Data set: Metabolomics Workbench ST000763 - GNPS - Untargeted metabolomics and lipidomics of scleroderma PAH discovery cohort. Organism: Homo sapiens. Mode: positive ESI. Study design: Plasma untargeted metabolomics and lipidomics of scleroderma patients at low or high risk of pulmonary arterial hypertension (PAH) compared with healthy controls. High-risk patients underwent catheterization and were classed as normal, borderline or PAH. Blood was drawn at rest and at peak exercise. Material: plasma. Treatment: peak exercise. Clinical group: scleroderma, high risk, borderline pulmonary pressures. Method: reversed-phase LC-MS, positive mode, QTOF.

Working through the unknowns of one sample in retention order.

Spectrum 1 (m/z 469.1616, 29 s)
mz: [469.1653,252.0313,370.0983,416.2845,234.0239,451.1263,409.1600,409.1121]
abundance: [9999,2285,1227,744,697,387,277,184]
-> Best ion formula, uncertain: C24H30KO7+. Another ion of the same compound would help confirm this.

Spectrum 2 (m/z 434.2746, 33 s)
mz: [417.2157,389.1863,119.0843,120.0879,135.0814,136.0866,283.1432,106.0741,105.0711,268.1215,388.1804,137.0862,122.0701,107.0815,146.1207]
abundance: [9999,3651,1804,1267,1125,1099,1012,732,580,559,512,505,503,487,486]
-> By mass alone: 136.0866 C7H10N3+, 135.0814 C9H11O+, 105.0711 C8H9+.

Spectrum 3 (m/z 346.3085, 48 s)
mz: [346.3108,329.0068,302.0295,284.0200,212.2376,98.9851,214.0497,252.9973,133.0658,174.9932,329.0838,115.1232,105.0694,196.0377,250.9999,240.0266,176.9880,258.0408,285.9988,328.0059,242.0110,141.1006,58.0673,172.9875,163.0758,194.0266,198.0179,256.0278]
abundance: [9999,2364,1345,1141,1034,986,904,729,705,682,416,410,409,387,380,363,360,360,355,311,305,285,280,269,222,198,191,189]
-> By mass alone: 115.1232 C6H15N2+, 105.0694 C8H9+.

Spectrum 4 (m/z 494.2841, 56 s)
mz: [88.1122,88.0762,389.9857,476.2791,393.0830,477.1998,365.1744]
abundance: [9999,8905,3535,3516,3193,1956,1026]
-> By mass alone: 88.1122 C5H14N+, 88.0762 C4H10NO+.

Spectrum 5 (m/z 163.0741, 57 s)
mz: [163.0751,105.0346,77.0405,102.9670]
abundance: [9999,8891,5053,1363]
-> Best ion formula, uncertain: C10H11O2+. Estimated probability 0.51.
Structure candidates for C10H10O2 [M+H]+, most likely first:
  26% Benzoylacetone, CC(=O)CC(=O)c1ccccc1
  74% something else
Peaks:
  163.0751 = C10H11O2+ (precursor)
  105.0346 = C7H5O+ (loss of C3H6O)

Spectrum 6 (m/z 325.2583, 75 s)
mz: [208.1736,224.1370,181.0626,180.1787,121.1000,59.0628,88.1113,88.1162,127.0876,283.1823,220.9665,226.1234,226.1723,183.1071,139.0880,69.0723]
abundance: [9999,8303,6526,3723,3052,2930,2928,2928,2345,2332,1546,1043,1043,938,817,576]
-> By mass alone: 88.1113 C5H14N+.

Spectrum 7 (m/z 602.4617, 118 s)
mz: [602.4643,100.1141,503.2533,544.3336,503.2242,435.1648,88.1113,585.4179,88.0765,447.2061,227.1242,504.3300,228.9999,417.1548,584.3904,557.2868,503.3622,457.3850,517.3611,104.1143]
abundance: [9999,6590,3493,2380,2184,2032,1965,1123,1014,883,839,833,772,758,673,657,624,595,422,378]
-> By mass alone: 88.1113 C5H14N+, 88.0765 C4H10NO+.

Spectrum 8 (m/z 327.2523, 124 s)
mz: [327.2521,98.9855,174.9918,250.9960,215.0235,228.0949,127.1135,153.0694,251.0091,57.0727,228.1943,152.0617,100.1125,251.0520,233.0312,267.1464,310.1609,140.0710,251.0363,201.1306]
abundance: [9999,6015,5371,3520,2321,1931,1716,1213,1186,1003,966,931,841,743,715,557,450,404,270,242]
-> Best ion formula, uncertain: C19H35O4+. This spectrum alone may not be enough to confirm it.

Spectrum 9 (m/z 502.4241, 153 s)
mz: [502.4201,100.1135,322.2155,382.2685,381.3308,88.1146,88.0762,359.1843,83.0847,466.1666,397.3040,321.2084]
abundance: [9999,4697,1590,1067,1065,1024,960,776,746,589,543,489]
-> By mass alone: 88.0762 C4H10NO+, 83.0847 C6H11+.

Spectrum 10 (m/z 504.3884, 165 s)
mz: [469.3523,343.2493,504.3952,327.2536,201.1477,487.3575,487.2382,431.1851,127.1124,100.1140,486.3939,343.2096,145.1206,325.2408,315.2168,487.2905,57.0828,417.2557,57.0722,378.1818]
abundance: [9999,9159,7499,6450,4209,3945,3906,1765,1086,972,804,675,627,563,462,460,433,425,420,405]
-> Mass differences fit H2O + NH3 to 469.3523. By mass alone: 127.1124 C8H15O+. Candidate ion formulas, none certain: C27H54NO7+ 0.47.

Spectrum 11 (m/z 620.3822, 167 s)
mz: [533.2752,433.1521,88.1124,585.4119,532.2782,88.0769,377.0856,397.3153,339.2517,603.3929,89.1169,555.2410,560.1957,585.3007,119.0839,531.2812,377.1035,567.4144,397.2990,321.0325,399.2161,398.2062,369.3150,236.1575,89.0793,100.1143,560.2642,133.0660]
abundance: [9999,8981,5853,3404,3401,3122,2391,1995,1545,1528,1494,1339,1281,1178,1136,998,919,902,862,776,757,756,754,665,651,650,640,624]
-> By mass alone: 88.1124 C5H14N+, 88.0769 C4H10NO+.

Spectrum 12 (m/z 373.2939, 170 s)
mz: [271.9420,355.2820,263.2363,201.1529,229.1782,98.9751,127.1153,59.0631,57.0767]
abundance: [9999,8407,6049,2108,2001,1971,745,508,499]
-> Best ion formula, uncertain: C21H41O5+. Another ion of the same compound would help confirm this.

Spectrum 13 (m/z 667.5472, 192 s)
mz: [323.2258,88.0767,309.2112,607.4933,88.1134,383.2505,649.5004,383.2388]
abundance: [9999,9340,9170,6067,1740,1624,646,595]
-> By mass alone: 88.1134 C5H14N+, 88.0767 C4H10NO+.

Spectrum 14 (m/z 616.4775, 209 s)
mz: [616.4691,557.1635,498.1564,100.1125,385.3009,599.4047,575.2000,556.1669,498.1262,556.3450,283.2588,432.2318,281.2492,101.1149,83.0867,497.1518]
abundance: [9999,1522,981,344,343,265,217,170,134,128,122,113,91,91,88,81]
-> By mass alone: 100.1125 C6H14N+, 83.0867 C6H11+.

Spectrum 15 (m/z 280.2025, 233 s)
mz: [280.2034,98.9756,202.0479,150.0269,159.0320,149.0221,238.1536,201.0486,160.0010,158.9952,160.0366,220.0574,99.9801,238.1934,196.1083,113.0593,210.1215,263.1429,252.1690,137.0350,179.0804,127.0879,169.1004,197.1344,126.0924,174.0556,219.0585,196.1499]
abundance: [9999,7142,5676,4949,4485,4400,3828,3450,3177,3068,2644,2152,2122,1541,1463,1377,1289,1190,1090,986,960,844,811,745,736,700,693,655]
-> Mass differences fit C2H2O to 238.1934. By mass alone: 127.0879 C6H11N2O+, 126.0924 C7H12NO+.

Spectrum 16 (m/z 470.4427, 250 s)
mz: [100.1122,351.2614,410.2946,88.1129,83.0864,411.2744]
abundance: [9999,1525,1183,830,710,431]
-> By mass alone: 100.1122 C6H14N+, 88.1129 C5H14N+, 83.0864 C6H11+.

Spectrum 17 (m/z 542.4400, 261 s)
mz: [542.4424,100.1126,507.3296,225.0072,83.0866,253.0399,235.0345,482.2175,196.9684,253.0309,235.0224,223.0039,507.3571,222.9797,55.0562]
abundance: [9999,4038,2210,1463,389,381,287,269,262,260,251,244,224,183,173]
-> By mass alone: 100.1126 C6H14N+, 83.0866 C6H11+.

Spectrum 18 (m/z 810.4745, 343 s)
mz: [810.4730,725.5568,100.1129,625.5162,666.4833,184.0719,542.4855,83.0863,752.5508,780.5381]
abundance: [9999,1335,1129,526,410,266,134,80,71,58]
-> By mass alone: 100.1129 C6H14N+, 83.0863 C6H11+.

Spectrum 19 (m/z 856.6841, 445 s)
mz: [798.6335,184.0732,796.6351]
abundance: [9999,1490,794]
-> Best ion formula, uncertain: C49H95NO8P+. Estimated probability 0.68.
Peaks:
  798.6335 = C46H89NO7P+ (loss of C3H6O)
  184.0732 = C5H15NO4P+
